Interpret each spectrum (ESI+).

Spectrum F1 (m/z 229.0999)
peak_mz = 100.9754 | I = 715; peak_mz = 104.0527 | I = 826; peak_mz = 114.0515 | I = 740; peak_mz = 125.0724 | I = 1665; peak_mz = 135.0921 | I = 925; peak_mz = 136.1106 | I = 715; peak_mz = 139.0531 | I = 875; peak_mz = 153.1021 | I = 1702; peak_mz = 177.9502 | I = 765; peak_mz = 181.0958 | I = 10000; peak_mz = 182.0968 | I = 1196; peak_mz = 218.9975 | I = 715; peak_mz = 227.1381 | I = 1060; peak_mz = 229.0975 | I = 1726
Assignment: Precursor loses CH4S to 181.0958. By mass alone: 125.0724 C6H9N2O+. Formula candidates: C13H13N2O2+ (42% of fragment height). RT = 118 s

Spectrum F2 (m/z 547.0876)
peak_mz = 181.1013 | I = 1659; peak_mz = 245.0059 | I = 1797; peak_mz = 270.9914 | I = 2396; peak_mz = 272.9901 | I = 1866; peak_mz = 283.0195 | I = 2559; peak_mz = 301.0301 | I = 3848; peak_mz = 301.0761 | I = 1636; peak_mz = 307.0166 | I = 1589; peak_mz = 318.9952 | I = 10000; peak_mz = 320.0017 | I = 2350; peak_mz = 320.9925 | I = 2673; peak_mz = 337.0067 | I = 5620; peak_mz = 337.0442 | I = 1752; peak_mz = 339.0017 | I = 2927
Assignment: Formula candidates: C20H23N2O14S+ (96% of fragment height). RT = 156 s

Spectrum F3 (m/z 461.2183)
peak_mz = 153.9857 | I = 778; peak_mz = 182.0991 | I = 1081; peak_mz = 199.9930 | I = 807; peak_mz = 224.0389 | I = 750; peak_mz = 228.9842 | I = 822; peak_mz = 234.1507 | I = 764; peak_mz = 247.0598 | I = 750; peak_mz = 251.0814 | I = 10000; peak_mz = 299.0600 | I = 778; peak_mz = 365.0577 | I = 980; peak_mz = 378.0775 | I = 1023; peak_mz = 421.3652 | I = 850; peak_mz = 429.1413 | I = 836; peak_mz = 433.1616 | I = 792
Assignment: No confident match or formula. RT = 157 s

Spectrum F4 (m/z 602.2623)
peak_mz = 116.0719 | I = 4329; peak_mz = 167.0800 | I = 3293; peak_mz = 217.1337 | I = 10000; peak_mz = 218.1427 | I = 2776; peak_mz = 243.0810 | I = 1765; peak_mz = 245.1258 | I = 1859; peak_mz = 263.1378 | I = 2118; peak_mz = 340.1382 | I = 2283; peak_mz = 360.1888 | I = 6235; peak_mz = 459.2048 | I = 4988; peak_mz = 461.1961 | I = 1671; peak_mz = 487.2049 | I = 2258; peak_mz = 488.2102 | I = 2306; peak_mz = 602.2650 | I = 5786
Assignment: Ion C29H40N5O7S+, likely [M+H]+ of C29H39N5O7S; structure open. Class: Polypeptides. This scan alone may not settle the call. RT = 298 s.
Peak formulas, by exact mass: 602.2650 C29H40N5O7S+ (precursor); 263.1378 C14H19N2O3+; 218.1427 C8H20N5S+; 217.1337 C13H17N2O+; 116.0719 C5H10NO2+
Ranked candidates for C29H39N5O7S [M+H]+: 0.17 CSCCC(NC(=O)C1CCC(=O)N1)C(=O)N1CCCC1C(=O)NC(Cc1ccccc1)C(=O)N1CCCC1C(=O)O (in silico); 0.83 something else

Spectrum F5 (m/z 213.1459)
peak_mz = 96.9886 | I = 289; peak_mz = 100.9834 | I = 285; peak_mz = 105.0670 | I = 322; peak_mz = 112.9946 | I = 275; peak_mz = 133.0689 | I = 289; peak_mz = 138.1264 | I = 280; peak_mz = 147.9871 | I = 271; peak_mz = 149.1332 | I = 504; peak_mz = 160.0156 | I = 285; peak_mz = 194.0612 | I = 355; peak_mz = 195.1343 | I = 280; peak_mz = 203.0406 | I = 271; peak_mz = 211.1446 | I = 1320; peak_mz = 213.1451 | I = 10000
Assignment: Precursor loses H2O to 195.1343. RT = 315 s

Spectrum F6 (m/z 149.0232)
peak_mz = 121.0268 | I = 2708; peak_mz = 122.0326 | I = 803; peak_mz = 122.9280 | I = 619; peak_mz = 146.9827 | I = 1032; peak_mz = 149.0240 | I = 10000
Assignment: Ion formula probably C8H5O3+. RT = 599 s.
Peak formulas, by exact mass: 149.0240 C8H5O3+ (precursor); 121.0268 C7H5O2+

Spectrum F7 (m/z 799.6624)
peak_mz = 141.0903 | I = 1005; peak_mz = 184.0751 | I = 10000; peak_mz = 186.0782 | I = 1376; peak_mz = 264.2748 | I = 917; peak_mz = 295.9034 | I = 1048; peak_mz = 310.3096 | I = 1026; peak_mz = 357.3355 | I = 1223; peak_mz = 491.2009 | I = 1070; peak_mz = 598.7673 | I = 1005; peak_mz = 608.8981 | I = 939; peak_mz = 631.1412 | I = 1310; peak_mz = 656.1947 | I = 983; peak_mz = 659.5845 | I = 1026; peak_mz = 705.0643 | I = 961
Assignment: Tentatively the lipid SM 41:2;O2 (C46H91N2O6P, [M+H]+). This scan alone may not settle the call. RT = 668 s.
Peak formulas, by exact mass: 310.3096 C20H40NO+; 141.0903 C8H13O2+

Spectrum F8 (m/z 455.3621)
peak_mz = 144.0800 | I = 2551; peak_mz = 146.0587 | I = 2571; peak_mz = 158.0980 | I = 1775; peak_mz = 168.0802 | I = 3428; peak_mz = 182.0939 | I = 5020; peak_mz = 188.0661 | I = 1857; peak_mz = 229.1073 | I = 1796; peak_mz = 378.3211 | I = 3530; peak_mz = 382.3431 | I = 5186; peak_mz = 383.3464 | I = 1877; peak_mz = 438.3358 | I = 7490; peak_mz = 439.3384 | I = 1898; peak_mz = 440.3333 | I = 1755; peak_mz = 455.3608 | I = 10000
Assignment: Precursor loses NH3 to 438.3358. Formula candidates: C24H47N4O4+ (92% of fragment height). Under C24H47N4O4+: fragments: 438.3358 C24H44N3O4+, 382.3431 C22H44N3O2+, 188.0661 C6H10N3O4+, 168.0802 C12H10N+, 158.0980 C11H12N+, 146.0587 C9H8NO+, 144.0800 C10H10N+. RT = 678 s

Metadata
Source given for the study: mixed oral bacterial isolates
MS platform: maXis
Material: biofilm extract
Medium: SHI medium with sucrose
Title: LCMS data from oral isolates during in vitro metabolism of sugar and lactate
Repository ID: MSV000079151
